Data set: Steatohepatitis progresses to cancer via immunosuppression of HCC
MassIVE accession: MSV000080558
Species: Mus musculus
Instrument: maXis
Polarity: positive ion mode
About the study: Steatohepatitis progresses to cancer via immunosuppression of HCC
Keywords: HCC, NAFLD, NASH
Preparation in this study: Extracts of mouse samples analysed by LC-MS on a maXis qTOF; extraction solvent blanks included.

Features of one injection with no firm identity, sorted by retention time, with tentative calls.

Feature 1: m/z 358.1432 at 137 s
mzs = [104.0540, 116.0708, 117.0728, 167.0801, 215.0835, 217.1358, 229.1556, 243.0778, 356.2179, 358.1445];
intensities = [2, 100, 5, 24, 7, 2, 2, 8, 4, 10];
annotation = ["", "C5H10NO2+", "", "", "", "", "", "C13H11N2O3+", "", "C15H24N3O5S+ (precursor)"]
Call: Ion C15H24N3O5S+, likely [M+H]+ of C15H23N3O5S; structure open. Confidence 0.86.
Ranked candidates: CSCCC(NC(=O)C1CCC(=O)N1)C(=O)N1CCCC1C(=O)O as [M+H]+ (in silico), p=21%; Glu-Met-Pro, CSCCC(NC(=O)C(N)CCC(=O)O)C(=O)N1CCCC1C(=O)O as [M+H-H2O]+, p=5%; not listed, p=74%

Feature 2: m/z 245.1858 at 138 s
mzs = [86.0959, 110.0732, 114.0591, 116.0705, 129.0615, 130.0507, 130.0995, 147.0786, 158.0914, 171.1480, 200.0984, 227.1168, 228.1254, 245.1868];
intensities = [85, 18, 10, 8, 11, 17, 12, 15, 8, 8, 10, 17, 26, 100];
annotation = ["C5H12N+", "", "", "C5H10NO2+", "", "C5H8NO3+", "", "", "", "", "", "", "", "C12H25N2O3+ (precursor)"]
Call: Ion formula probably C12H25N2O3+. Class: Carboxylic acids and derivatives. Confidence 0.61.

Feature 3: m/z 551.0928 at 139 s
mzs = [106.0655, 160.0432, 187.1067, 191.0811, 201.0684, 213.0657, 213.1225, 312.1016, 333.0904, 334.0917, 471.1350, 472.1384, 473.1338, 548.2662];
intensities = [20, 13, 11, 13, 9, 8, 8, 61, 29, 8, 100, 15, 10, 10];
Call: Losses from the precursor: SO3 to 471.1350. Low-mass fragments fit 106.0655 C7H8N+. No formula scored well. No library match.

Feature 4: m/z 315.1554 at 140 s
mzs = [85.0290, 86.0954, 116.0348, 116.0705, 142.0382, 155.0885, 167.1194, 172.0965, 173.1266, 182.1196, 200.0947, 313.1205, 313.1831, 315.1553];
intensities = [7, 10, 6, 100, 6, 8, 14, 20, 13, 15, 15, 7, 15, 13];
annotation = ["C4H5O2+", "", "C4H6NO3+", "C5H10NO2+", "", "", "", "C8H14NO3+", "", "", "C12H12N2O+•", "", "", "C14H23N2O6+ (precursor)"]
Call: Ion formula probably C14H23N2O6+. Class: Carboxylic acids and derivatives. Confidence 0.60.

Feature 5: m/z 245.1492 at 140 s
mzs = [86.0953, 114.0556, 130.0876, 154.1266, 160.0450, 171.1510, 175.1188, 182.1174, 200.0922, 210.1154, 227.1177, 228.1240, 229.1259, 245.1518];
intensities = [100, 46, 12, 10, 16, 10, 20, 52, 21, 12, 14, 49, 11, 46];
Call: Ion C11H21N2O4+, likely [M+H]+ of C11H20N2O4; structure open.

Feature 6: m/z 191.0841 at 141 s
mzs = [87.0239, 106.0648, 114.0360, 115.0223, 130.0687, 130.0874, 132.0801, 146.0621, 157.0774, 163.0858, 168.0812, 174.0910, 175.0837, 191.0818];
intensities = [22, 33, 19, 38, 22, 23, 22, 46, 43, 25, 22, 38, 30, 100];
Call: Losses from the precursor: CH3NO to 146.0621. No formula scored well. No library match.

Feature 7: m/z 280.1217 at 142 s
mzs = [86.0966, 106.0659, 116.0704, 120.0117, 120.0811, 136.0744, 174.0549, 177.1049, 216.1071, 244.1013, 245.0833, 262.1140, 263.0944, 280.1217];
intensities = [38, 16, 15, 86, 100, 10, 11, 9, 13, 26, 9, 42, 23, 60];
annotation = ["C5H12N+", "C7H8N+", "C5H10NO2+", "C3H6NO2S+", "C8H10N+", "", "", "", "", "C11H18NO3S+ (2 H2O lost)", "C11H17O4S+ (H2O + NH3 lost)", "", "C11H19O5S+ (NH3 lost)", "C11H22NO5S+ (precursor)"]
Call: Ion C11H22NO5S+, likely [M+H]+ of C11H21NO5S; structure open. This scan alone may not settle the call. Confidence 0.90.
Ranked candidates for C11H21NO5S [M+H]+: CCCCCC(O)C(SCC(N)C(=O)O)C(=O)O (in silico), p=12%; not listed, p=88%

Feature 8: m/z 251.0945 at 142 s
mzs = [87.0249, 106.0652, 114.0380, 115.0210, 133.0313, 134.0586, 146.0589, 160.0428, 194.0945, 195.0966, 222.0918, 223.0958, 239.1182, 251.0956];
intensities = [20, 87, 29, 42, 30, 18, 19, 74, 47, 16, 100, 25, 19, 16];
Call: Low-mass fragments fit 106.0652 C7H8N+. Candidate ion formulas, none certain: C12H16N2O2P+, score 0.19. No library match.

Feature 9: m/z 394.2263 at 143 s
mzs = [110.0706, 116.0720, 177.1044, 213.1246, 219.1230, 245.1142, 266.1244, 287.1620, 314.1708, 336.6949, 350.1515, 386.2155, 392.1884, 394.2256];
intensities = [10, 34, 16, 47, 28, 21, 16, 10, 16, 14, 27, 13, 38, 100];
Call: Low-mass fragments fit 110.0706 C5H8N3+. No formula scored well. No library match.

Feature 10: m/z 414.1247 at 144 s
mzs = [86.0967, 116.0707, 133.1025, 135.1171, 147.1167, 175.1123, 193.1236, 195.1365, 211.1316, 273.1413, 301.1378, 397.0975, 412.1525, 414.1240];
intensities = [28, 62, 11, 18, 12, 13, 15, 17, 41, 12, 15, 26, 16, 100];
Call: Losses from the precursor: NH3 to 397.0975. Low-mass fragments fit 147.1167 C11H15+, 135.1171 C10H15+, 116.0707 C5H10NO2+, 86.0967 C5H12N+. No formula scored well. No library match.

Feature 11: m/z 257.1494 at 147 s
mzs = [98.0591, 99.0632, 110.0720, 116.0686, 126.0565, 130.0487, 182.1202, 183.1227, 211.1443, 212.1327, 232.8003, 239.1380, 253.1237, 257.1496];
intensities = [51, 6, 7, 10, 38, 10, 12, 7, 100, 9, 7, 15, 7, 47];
annotation = ["C5H8NO+", "", "", "", "", "", "", "", "C11H19N2O2+ (CH2O2 lost)", "", "", "C12H19N2O3+ (H2O lost)", "", "C12H21N2O4+ (precursor)"]
Call: Ion C12H21N2O4+, likely [M+H]+ of C12H20N2O4; structure open. Class: Carboxylic acids and derivatives. Confidence 0.80.

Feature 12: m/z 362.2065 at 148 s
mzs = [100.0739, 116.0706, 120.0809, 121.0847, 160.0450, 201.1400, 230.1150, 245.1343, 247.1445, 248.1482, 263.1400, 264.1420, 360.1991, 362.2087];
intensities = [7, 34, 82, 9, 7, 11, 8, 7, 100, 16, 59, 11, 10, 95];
annotation = ["", "C5H10NO2+", "C8H10N+", "", "", "", "", "", "C14H19N2O2+", "", "C14H19N2O3+ (C5H9NO lost)", "", "", "C19H28N3O4+ (precursor)"]
Call: [M+H]+ of C19H27N3O4; a weak lead is Val-Phe-Pro, CC(C)C(N)C(=O)NC(Cc1ccccc1)C(=O)N1CCCC1C(=O)O or something close to it. Class: Carboxylic acids and derivatives. Confidence 0.51.

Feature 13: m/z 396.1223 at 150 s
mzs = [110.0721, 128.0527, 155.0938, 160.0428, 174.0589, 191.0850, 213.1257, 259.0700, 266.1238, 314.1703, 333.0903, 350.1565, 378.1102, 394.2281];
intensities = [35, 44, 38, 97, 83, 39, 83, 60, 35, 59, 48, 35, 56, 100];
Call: Losses from the precursor: H2O to 378.1102. No formula scored well. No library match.

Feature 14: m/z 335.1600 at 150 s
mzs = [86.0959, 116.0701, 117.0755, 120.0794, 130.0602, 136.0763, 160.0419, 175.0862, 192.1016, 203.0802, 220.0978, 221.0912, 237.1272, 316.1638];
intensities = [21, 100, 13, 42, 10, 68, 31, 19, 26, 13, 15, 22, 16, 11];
annotation = ["C5H12N+", "C5H10NO2+", "", "", "", "C8H10NO+", "", "C10H11N2O+", "C11H14NO2+", "", "C12H14NO3+", "C11H13N2O3+", "", ""]
Call: Ion C17H23N2O5+, likely [M+H]+ of C17H22N2O5; structure open. Class: Carboxylic acids and derivatives. Confidence 0.84.
Ranked candidates for C17H22N2O5 [M+H]+: CCC(=O)NC(Cc1ccc(O)cc1)C(=O)N1CCCC1C(=O)O (in silico), p=7%; CC(O)C(=O)NC(Cc1ccccc1)C(=O)N1CCCC1C(=O)O (in silico), p=7%; CC(NC(=O)C(O)Cc1ccccc1)C(=O)N1CCCC1C(=O)O, p=4%; not listed, p=82%

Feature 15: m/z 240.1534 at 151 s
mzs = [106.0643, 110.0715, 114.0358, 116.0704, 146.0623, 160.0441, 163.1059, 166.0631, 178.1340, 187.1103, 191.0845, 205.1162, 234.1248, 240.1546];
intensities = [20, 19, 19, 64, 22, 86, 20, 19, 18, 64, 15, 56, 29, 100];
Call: Losses from the precursor: H2O + NH3 to 205.1162. Low-mass fragments fit 106.0643 C7H8N+. No formula scored well. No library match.

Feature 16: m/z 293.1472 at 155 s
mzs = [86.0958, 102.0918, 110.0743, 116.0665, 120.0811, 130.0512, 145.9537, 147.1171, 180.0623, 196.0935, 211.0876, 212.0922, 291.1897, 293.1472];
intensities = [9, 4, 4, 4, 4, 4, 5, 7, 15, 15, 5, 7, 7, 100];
annotation = ["C5H12N+", "C5H12NO+", "", "", "C8H10N+", "", "", "C11H15+", "C7H11NNaO3+", "C8H15NNaO3+ (C5H7NO lost)", "", "C10H14NO4+ (C3H8NNa lost)", "", "C13H22N2NaO4+ (precursor)"]
Call: Ion formula probably C13H22N2NaO4+. Confidence 0.62.
Ranked candidates for C13H22N2O4 [M+Na]+: CC(=O)NC(CC(C)C)C(=O)N1CCCC1C(=O)O, p=14%; not listed, p=86%

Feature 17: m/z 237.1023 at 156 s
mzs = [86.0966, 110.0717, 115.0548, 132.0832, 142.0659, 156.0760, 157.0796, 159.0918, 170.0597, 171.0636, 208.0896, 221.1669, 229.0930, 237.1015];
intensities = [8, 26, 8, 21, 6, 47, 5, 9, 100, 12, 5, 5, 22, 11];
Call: Low-mass fragments fit 159.0918 C10H11N2+, 142.0659 C10H8N+, 115.0548 C9H7+, 86.0966 C5H12N+. No formula scored well. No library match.

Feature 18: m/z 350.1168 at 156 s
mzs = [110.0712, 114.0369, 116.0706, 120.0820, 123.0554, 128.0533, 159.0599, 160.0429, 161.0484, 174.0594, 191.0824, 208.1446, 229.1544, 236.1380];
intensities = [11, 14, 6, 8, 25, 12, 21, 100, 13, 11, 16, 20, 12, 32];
annotation = ["C5H8N3+", "C5H8NS+", "C5H10NO2+", "", "C6H7N2O+", "C6H10NS+", "", "C6H10NO2S+", "", "", "C10H11N2O2+", "", "", "C12H18N3O2+"]
Call: [M+H]+ of C16H19N3O4S; a weak lead is Ampicillin, CC1(C)SC2C(NC(=O)C(N)c3ccccc3)C(=O)N2C1C(=O)O or something close to it. This scan alone may not settle the call. Confidence 0.53.
Ranked candidates for C16H19N3O4S [M+H]+: Ampicillin, CC1(C)SC2C(NC(=O)C(N)c3ccccc3)C(=O)N2C1C(=O)O, p=53%; Penicillin T, CC1(C)SC2C(NC(=O)Cc3ccc(N)cc3)C(=O)N2C1C(=O)O, p=5%; CC1(C)SC(C2NC(=O)C(c3ccccc3)NC2=O)NC1C(=O)O, p=4%; not listed, p=38%

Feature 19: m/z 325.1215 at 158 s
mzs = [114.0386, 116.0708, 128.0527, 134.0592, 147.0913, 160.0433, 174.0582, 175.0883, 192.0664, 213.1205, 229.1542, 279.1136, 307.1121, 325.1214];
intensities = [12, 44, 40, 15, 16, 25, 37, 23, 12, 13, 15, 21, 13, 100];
annotation = ["", "C5H10NO2+", "C6H10NS+", "C8H8NO+", "C9H11N2+", "C6H10NO2S+", "C7H12NO2S+", "", "C10H10NO3+", "", "", "", "C15H19N2O3S+ (H2O lost)", "C15H21N2O4S+ (precursor)"]
Call: Ion formula probably C15H21N2O4S+. Confidence 0.82.

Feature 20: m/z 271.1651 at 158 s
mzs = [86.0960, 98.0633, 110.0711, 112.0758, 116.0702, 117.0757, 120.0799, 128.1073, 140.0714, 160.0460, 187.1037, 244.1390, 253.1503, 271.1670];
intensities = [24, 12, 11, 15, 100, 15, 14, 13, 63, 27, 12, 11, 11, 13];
annotation = ["C5H12N+", "", "", "C6H10NO+", "C5H10NO2+", "", "C8H10N+", "C7H14NO+", "C7H10NO2+", "", "", "", "", "C13H23N2O4+ (precursor)"]
Call: Ion C13H23N2O4+, likely [M+H]+ of C13H22N2O4; structure open. Class: Carboxylic acids and derivatives. Confidence 0.81.
Ranked candidates for C13H22N2O4 [M+H]+: CC(=O)NC(CC(C)C)C(=O)N1CCCC1C(=O)O, p=14%; not listed, p=86%

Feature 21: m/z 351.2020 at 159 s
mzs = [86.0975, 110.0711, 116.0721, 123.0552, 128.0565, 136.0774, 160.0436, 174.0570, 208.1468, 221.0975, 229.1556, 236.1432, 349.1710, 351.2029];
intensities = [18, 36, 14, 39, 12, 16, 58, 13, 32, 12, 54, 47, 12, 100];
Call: Ion formula probably C17H27N4O4+. This scan alone may not settle the call.

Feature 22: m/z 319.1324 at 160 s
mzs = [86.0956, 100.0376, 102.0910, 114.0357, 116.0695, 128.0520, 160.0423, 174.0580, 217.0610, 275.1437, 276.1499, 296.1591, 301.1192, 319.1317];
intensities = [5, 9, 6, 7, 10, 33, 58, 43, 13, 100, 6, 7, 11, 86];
annotation = ["C5H12N+", "", "C5H12NO+", "", "", "C6H10NS+", "C6H10NO2S+", "C7H12NO2S+", "", "C12H23N2O3S+ (CO2 lost)", "", "", "", "C13H23N2O5S+ (precursor)"]
Call: Ion formula probably C13H23N2O5S+. Confidence 0.51.

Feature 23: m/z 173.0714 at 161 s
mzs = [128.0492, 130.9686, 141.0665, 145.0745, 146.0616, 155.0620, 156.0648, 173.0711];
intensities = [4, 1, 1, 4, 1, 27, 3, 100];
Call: Losses from the precursor: CH3NO to 128.0492. Low-mass fragments fit 128.0492 C9H6N+. No formula scored well. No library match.

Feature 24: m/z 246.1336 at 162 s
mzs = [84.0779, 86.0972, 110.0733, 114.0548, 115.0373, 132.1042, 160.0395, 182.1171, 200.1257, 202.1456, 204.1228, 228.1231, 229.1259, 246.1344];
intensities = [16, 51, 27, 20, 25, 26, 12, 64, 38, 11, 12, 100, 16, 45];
annotation = ["", "C5H12N+", "", "C5H8NO2+", "", "", "", "C10H16NO2+ (CH2O2 + H2O lost)", "", "", "C9H18NO4+ (C2H2O lost)", "C11H18NO4+ (H2O lost)", "", "C11H20NO5+ (precursor)"]
Call: Ion C11H20NO5+, likely [M+H]+ of C11H19NO5; structure open. Confidence 0.80.

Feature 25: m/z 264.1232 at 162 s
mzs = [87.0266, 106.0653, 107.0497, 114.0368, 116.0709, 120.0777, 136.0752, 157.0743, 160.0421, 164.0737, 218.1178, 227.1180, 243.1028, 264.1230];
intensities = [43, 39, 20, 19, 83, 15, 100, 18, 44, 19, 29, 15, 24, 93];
annotation = ["", "C7H8N+", "C7H7O+", "", "C5H10NO2+", "", "C8H10NO+", "", "", "", "C13H16NO2+ (CH2O2 lost)", "", "", "C14H18NO4+ (precursor)"]
Call: Ion formula probably C14H18NO4+. Confidence 0.59.

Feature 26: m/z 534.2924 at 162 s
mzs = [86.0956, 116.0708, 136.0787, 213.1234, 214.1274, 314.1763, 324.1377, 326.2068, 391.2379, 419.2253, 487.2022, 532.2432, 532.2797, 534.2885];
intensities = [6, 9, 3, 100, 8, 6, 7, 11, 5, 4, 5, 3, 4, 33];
annotation = ["C5H12N+", "C5H10NO2+", "", "C10H17N2O3+", "", "C19H24NO3+", "", "C16H28N3O4+", "C25H31N2O2+", "", "", "", "", "C26H40N5O7+ (precursor)"]
Call: Ion C26H40N5O7+, likely [M+H]+ of C26H39N5O7; structure open. Class: Polypeptides. Confidence 0.81.

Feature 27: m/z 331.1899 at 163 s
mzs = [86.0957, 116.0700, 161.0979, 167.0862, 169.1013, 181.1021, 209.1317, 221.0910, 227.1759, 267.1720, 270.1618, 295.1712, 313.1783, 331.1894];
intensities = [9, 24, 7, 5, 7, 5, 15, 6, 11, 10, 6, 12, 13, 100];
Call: Losses from the precursor: H2O to 313.1783. Low-mass fragments fit 169.1013 C13H13+, 116.0700 C5H10NO2+, 86.0957 C5H12N+. No formula scored well. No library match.

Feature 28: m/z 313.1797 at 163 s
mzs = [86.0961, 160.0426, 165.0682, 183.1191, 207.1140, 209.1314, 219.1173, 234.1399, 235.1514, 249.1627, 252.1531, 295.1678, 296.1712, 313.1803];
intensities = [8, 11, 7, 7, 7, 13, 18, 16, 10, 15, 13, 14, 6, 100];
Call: Losses from the precursor: H2O to 295.1678, CH2O2 + H2O to 249.1627. Low-mass fragments fit 86.0961 C5H12N+. No formula scored well. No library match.

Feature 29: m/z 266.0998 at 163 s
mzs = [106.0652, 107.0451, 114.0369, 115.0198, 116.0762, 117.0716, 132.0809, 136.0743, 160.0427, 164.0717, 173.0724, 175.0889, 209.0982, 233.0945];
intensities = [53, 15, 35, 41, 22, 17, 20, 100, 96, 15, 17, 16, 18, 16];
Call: Ion formula probably C11H17NNaO5+. Another ion of the same compound would help confirm this. Some main peaks are unassigned, so the spectrum may be mixed.
